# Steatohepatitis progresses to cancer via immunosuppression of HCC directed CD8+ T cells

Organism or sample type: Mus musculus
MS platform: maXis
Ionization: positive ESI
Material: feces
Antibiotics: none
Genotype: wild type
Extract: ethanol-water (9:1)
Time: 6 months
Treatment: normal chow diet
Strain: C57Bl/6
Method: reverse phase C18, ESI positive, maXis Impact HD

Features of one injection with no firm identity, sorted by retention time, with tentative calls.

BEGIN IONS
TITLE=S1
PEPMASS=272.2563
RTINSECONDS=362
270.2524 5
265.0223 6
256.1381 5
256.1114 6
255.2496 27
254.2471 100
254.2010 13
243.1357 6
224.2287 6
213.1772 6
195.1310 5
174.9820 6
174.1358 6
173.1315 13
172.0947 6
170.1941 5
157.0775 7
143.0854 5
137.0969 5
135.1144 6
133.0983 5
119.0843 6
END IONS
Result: Ion formula probably C16H34NO2+. (p = 0.88).
Peak formulas, by exact mass: m/z 119.0843 C9H11+; m/z 254.2471 C16H32NO+

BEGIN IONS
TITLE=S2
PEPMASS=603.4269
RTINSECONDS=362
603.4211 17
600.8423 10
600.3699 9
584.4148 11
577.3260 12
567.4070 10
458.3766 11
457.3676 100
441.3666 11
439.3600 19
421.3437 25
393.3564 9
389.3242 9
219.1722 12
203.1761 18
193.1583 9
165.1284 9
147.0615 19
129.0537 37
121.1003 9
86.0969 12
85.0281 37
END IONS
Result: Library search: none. Formula: undetermined. Neutral losses: C6H10O4 to 457.3676. By mass alone: 121.1003 C9H13+, 86.0969 C5H12N+, 85.0281 C4H5O2+.

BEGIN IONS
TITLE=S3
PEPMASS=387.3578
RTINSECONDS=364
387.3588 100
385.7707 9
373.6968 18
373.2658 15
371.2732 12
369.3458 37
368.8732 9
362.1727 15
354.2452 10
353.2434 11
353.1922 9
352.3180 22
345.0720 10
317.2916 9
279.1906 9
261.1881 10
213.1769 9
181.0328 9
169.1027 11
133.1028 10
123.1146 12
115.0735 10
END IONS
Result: Ion formula probably C22H47N2O3+. This scan alone may not settle the call.
